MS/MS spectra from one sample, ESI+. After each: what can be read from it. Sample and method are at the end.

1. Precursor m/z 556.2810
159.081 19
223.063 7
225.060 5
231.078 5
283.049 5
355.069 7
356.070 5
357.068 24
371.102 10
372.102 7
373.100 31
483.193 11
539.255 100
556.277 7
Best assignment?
Precursor loses NH3 to 539.255. Formula candidates: C30H42N3O5S+ (score 0.20, explains 81%). RT = 3.0 min

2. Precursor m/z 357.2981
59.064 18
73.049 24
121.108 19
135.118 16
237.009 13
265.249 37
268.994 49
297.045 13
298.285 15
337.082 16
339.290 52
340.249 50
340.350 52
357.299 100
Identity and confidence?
Ion formula probably C21H41O4+. RT = 3.0 min

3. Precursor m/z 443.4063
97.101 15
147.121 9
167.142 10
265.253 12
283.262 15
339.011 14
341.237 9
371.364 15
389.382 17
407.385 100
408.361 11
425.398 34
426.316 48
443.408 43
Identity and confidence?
Composition C27H55O4+; not identified further. This scan alone may not settle the call. RT = 3.0 min

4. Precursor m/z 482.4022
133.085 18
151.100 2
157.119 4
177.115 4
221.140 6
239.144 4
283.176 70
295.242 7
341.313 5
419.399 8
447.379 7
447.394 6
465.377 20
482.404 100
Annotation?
Likely formula C25H52O7 ([M+NH4]+, ion C25H56NO7+). Class: Organooxygen compounds. RT = 3.1 min.
Chance of each structure for C25H52O7 [M+NH4]+: CCCCCCCCCCCCCOCCOCCOCCOCCOCCOCCO, p=22%; CCCCCCCCCCCC(C)OCCOCCOCCOCCOCCOCCO (in silico), p=10%; something else, p=68%
Annotated peaks: 283.176 C12H27O7+; 465.377 C25H53O7+ (loss of NH3); 482.404 precursor

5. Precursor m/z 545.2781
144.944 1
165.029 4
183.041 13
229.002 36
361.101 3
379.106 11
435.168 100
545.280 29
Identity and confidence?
No confident match or formula. RT = 3.1 min

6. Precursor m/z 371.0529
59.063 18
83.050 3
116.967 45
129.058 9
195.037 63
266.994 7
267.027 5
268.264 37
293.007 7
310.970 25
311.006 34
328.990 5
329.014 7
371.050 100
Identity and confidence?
Likely metal adduct ion. This scan alone may not settle the call. RT = 3.2 min

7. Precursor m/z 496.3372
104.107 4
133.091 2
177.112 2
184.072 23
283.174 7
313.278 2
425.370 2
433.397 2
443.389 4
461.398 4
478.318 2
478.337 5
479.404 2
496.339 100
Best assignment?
Composition C24H51NO7P+; not identified further. This scan alone may not settle the call. RT = 3.2 min

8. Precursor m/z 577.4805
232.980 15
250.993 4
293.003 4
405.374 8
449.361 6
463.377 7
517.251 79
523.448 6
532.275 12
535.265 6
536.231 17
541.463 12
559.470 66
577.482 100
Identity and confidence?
Ion formula probably C36H65O5+. Another ion of the same compound would help confirm this. RT = 3.2 min

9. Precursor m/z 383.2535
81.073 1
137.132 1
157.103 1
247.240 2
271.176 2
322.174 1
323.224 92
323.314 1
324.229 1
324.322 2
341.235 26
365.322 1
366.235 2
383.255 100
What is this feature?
Ion formula probably C20H40KO4+. Another ion of the same compound would help confirm this. RT = 3.2 min

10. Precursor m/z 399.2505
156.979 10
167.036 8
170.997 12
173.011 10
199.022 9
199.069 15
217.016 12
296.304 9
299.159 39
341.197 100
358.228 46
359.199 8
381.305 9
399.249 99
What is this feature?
Ion formula probably C18H40O7P+. This scan alone may not settle the call. Some main peaks are unassigned, so the spectrum may be mixed. RT = 3.2 min

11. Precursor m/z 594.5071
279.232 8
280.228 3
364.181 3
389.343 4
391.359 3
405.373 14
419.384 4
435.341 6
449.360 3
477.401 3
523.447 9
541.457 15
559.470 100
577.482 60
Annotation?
Likely formula C36H64O5 ([M+NH4]+, ion C36H68NO5+). RT = 3.3 min.
Annotated peaks: 279.232 C18H31O2+; 405.373 C27H49O2+; 559.470 C36H63O4+ (loss of H2O + NH3); 577.482 C36H65O5+ (loss of NH3)

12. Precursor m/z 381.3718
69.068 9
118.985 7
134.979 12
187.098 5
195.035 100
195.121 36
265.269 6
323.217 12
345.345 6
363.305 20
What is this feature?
Ion formula probably C25H49O2+. This scan alone may not settle the call. RT = 3.3 min

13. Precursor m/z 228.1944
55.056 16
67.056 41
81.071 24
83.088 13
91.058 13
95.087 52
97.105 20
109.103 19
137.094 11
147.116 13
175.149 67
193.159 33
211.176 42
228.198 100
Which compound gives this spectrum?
Precursor loses H2O + NH3 to 193.159. RT = 3.4 min

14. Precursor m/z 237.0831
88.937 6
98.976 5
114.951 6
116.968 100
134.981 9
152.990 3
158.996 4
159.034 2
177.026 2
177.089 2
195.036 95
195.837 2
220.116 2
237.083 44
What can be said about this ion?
Probably not a sample metabolite as such: calcium adduct ion, CaC8H21O3S+. RT = 3.4 min

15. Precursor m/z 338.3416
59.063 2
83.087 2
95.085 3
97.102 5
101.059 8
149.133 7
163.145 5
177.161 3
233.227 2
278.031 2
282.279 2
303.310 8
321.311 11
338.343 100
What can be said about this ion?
Composition C22H44NO+; not identified further. RT = 3.5 min

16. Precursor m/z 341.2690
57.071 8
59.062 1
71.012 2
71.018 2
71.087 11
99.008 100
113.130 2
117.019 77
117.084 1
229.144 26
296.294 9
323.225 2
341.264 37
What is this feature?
[M+H]+ of C20H36O4, probably Bis(2-ethylhexyl), CCCCC(CC)COC(=O)C=CC(=O)OCC(CC)CCCC. Class: Fatty Acyls. RT = 3.5 min.
Chance of each structure for C20H36O4 [M+H]+: Bis(2-ethylhexyl), CCCCC(CC)COC(=O)C=CC(=O)OCC(CC)CCCC, p=80%; something else, p=20%
Annotated peaks: 71.087 C5H11+; 99.008 C4H3O3+; 117.019 C4H5O4+; 229.144 C12H21O4+ (*OC(=O)C=CC(=O)OCC(CC)CCCC)

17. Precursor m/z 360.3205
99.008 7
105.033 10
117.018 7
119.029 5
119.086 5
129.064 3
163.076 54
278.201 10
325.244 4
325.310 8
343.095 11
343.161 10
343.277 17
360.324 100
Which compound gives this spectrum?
Composition C22H43NNaO+; not identified further. Another ion of the same compound would help confirm this. RT = 3.5 min

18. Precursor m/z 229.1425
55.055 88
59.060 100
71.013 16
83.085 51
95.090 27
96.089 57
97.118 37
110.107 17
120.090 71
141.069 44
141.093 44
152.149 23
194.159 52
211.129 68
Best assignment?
Ion formula probably C12H21O4+. Possibly formed in the source. RT = 3.5 min

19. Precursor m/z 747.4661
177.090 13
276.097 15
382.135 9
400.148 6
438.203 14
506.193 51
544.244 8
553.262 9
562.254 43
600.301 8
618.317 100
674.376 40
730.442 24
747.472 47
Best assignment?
Precursor loses NH3 to 730.442. Formula candidates: C43H63N4O7+ (score 0.10, explains 94%). RT = 3.6 min

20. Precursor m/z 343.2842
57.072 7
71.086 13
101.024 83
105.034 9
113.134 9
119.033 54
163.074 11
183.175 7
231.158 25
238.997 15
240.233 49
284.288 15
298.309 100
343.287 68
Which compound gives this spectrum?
Ion formula probably C20H39O4+. The call may need more than this one scan. RT = 3.7 min

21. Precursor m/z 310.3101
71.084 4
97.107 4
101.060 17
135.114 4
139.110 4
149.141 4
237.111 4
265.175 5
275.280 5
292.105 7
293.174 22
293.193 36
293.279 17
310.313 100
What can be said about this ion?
Ion formula probably C20H40NO+. This scan alone may not settle the call. RT = 3.7 min

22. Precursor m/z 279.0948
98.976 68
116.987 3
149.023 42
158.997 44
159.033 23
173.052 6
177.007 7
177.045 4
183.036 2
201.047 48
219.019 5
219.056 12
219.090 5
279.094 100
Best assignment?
Composition C18H16OP+; not identified further. Some main peaks are unassigned, so the spectrum may be mixed. RT = 3.8 min

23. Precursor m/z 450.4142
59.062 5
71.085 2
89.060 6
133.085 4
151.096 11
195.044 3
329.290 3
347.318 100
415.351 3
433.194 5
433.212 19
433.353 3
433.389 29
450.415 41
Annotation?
Likely formula C25H52O5 ([M+NH4]+, ion C25H56NO5+). RT = 3.8 min.
Annotated peaks: 151.096 C6H15O4+; 347.318 C20H43O4+; 433.389 C25H53O5+ (loss of NH3); 450.415 precursor

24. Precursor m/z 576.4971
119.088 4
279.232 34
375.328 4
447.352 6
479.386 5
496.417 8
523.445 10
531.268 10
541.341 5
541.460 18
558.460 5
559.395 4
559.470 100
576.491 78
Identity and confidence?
Precursor loses NH3 to 559.470, H2O + NH3 to 541.460. Formula candidates: C36H66NO4+ (score 0.91, explains 57%). Top candidate: [M+NH4]+ of C36H62O4. Under C36H66NO4+: fragments: 559.470 C36H63O4+, 541.460 C36H61O3+, 496.417 C33H54NO2+, 279.232 C18H31O2+. RT = 3.9 min

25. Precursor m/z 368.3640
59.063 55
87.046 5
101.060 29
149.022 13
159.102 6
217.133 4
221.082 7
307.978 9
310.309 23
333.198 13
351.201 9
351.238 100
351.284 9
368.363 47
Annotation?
Fragments with one fitting formula: 159.102 C8H15O3+, 101.060 C5H9O2+. RT = 3.9 min

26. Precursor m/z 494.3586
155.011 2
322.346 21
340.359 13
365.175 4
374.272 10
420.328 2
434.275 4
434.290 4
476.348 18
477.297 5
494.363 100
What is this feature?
Probably LPE O-20:1, C25H52NO6P, as [M+H]+. RT = 3.9 min.
Annotated peaks: 155.011 C3H8O5P+; 322.346 C22H44N+; 340.359 C22H46NO+; 476.348 C25H51NO5P+ (loss of H2O); 494.363 precursor

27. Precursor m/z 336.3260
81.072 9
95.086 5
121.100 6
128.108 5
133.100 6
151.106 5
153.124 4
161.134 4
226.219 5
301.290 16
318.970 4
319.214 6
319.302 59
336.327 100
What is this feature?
Composition C22H42NO+; not identified further. This scan alone may not settle the call. RT = 4.0 min

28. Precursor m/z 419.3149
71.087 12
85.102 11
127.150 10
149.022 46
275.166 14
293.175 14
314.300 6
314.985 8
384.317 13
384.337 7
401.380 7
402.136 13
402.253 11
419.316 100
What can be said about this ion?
Likely formula C26H42O4 ([M+H]+, ion C26H43O4+). Class: Benzene and substituted derivatives. RT = 4.0 min.
Annotated peaks: 71.087 C5H11+; 85.102 C6H13+; 149.022 C8H5O3+; 275.166 C17H23O3+; 293.175 C17H25O4+; 419.316 precursor

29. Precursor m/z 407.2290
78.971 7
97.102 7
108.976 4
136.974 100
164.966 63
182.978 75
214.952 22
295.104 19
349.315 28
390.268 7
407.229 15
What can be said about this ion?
Ion formula probably C20H39O4S2+. Another ion of the same compound would help confirm this. RT = 4.1 min

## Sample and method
Sample metadata: run type: pooled QC; method: positive mode
Dataset: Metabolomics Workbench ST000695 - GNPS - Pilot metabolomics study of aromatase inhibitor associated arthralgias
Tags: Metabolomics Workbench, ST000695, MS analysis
